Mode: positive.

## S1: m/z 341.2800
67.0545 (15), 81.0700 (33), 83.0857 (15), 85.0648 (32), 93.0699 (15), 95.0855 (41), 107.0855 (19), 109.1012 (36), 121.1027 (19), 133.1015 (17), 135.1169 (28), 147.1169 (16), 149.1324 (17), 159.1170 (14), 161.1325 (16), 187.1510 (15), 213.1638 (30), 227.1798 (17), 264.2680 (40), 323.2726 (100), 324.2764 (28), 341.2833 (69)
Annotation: Fragments with one fitting formula: 161.1325 C12H17+, 149.1324 C11H17+, 147.1169 C11H15+, 135.1169 C10H15+, 133.1015 C10H13+, 109.1012 C8H13+, 107.0855 C8H11+, 95.0855 C7H11+, 93.0699 C7H9+, 83.0857 C6H11+, 81.0700 C6H9+, 67.0545 C5H7+. No confident formula. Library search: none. It comes off at 326 s.

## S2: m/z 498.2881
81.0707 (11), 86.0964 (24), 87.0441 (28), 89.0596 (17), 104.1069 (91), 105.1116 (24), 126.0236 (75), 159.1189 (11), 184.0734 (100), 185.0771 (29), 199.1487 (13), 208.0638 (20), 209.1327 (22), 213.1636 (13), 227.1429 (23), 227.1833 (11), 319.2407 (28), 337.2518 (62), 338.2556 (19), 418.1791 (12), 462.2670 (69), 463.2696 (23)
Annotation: Mass differences fit 2 H2O to 462.2670. Fragments with one fitting formula: 104.1069 C5H14NO+, 89.0596 C4H9O2+, 87.0441 C4H7O2+, 86.0964 C5H12N+, 81.0707 C6H9+. No confident formula. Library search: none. It comes off at 327 s.

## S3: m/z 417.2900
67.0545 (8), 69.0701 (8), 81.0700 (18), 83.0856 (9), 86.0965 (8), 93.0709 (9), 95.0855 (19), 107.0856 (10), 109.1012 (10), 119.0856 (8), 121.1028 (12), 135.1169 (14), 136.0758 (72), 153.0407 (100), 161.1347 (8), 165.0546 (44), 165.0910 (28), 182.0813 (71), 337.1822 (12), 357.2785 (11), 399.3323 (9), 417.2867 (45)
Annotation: Fragments with one fitting formula: 135.1169 C10H15+, 119.0856 C9H11+, 109.1012 C8H13+, 107.0856 C8H11+, 95.0855 C7H11+, 93.0709 C7H9+, 86.0965 C5H12N+, 83.0856 C6H11+, 81.0700 C6H9+, 69.0701 C5H9+, 67.0545 C5H7+. No confident formula. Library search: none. It comes off at 327 s.

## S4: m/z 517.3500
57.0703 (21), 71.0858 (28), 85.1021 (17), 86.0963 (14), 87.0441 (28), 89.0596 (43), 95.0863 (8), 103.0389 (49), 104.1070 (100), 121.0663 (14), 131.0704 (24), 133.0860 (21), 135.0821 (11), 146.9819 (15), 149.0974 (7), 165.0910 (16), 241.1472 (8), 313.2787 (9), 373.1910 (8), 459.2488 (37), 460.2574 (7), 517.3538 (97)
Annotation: Fragments with one fitting formula: 104.1070 C5H14NO+, 103.0389 C4H7O3+, 95.0863 C7H11+, 89.0596 C4H9O2+, 87.0441 C4H7O2+, 86.0963 C5H12N+, 85.1021 C6H13+, 71.0858 C5H11+, 57.0703 C4H9+. No confident formula. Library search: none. It comes off at 327 s.

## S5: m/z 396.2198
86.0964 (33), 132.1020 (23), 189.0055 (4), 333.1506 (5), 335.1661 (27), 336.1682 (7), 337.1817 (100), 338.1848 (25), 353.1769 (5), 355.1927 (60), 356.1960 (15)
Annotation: Formula candidates: C21H34NO4S+ (score 0.67, explains 75%). If right, neutral C21H33NO4S, [M+H]+. If C21H34NO4S+: assigned ions: 355.1927 C19H31O4S+, 353.1769 C19H29O4S+, 337.1817 C19H29O3S+, 335.1661 C19H27O3S+, 333.1506 C19H25O3S+, 132.1020 C6H14NO2+, 86.0964 C5H12N+. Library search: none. It comes off at 328 s.

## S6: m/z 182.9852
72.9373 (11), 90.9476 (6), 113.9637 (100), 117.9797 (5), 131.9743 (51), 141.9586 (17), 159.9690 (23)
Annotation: Likely inorganic or metal-containing ion. It comes off at 331 s.

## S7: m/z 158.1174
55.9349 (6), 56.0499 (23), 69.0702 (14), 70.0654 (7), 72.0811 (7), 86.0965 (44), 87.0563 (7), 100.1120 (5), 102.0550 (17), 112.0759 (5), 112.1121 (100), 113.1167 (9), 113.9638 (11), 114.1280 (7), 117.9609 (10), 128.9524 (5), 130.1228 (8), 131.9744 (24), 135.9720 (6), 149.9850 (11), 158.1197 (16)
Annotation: Likely formula C8H15NO2 ([M+H]+, ion C8H16NO2+). It comes off at 333 s.
Peak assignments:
56.0499: C3H6N+ (loss of C5H10O2)
69.0702: C5H9+ (loss of C3H7NO2)
70.0654: C4H8N+ (loss of C4H8O2)
72.0811: C4H10N+ (loss of C4H6O2)
86.0965: C5H12N+ (loss of C3H4O2)
100.1120: C6H14N+ (loss of C2H2O2)
102.0550: C4H8NO2+ (loss of C4H8)
112.0759: C6H10NO+ (loss of C2H6O)
112.1121: C7H14N+ (loss of CH2O2)
114.1280: C7H16N+ (loss of CO2)
130.1228: C7H16NO+ (loss of CO)
Chance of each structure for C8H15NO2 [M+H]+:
2-methyl-4-(2-methylpropyl)-1,3-oxazolidin-5-one, CC(C)CC1NC(C)OC1=O 0.09
2-(ethenylamino)-4-methylpentanoic acid, C=CNC(CC(C)C)C(=O)O 0.05
other 0.86

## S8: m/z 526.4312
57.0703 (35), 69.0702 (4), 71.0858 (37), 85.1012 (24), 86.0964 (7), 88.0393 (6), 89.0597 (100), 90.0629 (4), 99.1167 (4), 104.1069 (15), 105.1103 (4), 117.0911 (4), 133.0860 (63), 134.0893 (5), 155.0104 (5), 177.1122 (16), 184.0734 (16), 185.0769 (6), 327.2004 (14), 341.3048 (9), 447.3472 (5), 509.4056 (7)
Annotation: [M+NH4]+ of C27H56O8; a weak lead is CCCCCCCCCCCCCOCCOCCOCCOCCOCCOCCOCCO or something close to it. It comes off at 334 s.
Peak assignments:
57.0703: C4H9+
69.0702: C5H9+
71.0858: C5H11+
85.1012: C6H13+
99.1167: C7H15+
117.0911: C6H13O2+
184.0734: C9H12O4+•
327.2004: C14H31O8+ (loss of C13H29N)
509.4056: C27H57O8+ (loss of NH3)
Chance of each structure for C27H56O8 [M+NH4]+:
CCCCCCCCCCCCCOCCOCCOCCOCCOCCOCCOCCO 0.66
CC(C)CCCCCCCCCCOCCOCCOCCOCCOCCOCCOCCO 0.04
other 0.30

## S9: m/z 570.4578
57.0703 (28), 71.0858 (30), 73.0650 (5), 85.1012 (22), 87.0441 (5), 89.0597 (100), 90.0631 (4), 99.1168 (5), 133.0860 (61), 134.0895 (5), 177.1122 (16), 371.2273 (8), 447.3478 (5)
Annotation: [M+NH4]+ of C29H60O9; a weak lead is CCCCCCCCCCCCCOCCOCCOCCOCCOCCOCCOCCOCCO or something close to it. Likely class: Organooxygen compounds. It comes off at 334 s.
Peak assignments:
57.0703: C4H9+
71.0858: C5H11+
73.0650: C4H9O+
85.1012: C6H13+
87.0441: C4H7O2+
89.0597: C4H9O2+
99.1168: C7H15+
133.0860: C6H13O3+
177.1122: C8H17O4+
371.2273: C16H35O9+ (loss of C13H29N)
Chance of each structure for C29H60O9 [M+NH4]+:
CCCCCCCCCCCCCOCCOCCOCCOCCOCCOCCOCCOCCO 0.41
CC(C)CCCCCCCCCCOCCOCCOCCOCCOCCOCCOCCOCCO 0.10
other 0.49

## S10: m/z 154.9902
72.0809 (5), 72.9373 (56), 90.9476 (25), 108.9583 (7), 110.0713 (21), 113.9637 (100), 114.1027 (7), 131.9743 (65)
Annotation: Likely inorganic or metal-containing ion. It comes off at 334 s.

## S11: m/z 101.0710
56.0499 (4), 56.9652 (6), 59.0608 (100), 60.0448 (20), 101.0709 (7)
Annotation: Likely formula C4H8N2O ([M+H]+, ion C4H9N2O+). It comes off at 334 s.
Peak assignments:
56.0499: C3H6N+ (loss of CH3NO)
59.0608: C2H7N2+ (loss of C2H2O)
60.0448: C2H6NO+ (loss of C2H3N)
101.0709: C4H9N2O+ (precursor)
Chance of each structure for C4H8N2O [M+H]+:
N-(1-aminoethenyl)acetamide, C=C(N)NC(C)=O 0.19
N-(methyliminomethyl)acetamide, CN=CNC(C)=O 0.07
other 0.74

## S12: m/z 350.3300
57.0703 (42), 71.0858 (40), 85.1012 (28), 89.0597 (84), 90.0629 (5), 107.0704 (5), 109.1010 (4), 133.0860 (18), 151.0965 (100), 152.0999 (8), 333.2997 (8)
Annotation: Fragments with one fitting formula: 89.0597 C4H9O2+, 85.1012 C6H13+, 71.0858 C5H11+, 57.0703 C4H9+. No confident formula. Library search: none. It comes off at 335 s.

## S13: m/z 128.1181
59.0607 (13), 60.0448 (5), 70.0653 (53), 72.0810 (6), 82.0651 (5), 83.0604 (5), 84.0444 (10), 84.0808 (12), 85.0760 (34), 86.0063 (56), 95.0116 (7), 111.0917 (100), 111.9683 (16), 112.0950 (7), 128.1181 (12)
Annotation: Likely formula C6H13N3 ([M+H]+, ion C6H14N3+). It comes off at 336 s.
Peak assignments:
59.0607: C2H7N2+ (loss of C4H7N)
70.0653: C4H8N+ (loss of C2H6N2)
72.0810: C4H10N+ (loss of C2H4N2)
82.0651: C5H8N+ (loss of CH6N2)
83.0604: C4H7N2+ (loss of C2H7N)
84.0808: C5H10N+ (loss of CH4N2)
85.0760: C4H9N2+ (loss of C2H5N)
111.0917: C6H11N2+ (loss of NH3)
128.1181: C6H14N3+ (precursor)

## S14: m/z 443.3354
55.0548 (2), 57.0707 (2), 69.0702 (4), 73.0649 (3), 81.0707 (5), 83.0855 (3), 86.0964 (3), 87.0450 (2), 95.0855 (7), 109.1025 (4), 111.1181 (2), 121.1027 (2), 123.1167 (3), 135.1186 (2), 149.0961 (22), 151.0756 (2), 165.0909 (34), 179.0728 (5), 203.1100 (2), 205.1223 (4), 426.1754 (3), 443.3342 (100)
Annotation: Best ion formula, uncertain: C23H48NaO6+. Another ion of the same compound would help confirm this. It comes off at 337 s.
Peak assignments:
55.0548: C4H7+
57.0707: C4H9+
69.0702: C5H9+
73.0649: C4H9O+
81.0707: C6H9+
83.0855: C6H11+
87.0450: C4H7O2+
95.0855: C7H11+
123.1167: C9H15+
149.0961: C10H13O+
151.0756: C9H11O2+
165.0909: C10H13O2+
443.3342: C23H48NaO6+ (precursor)

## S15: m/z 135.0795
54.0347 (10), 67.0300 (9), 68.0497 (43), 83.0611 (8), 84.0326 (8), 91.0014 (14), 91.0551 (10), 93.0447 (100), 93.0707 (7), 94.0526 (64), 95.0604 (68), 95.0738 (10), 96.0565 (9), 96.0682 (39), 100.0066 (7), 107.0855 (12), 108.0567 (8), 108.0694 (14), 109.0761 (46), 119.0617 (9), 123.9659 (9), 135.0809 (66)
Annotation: Composition C9H11O+; not identified further. This scan alone may not settle the call. Much of the strong signal is not assigned to this ion. It comes off at 337 s.

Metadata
Source: Mus musculus
MS platform: Q Exactive
Study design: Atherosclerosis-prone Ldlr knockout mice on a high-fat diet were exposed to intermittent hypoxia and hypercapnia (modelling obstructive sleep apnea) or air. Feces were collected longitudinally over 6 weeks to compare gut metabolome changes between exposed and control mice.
Health: healthy
Medium: high-fat diet
Treatment: air (control)
Genotype: Ldlr knockout
Time: age 12.5 weeks
Method: RPLC positive mode Q Exactive
Material: feces
Data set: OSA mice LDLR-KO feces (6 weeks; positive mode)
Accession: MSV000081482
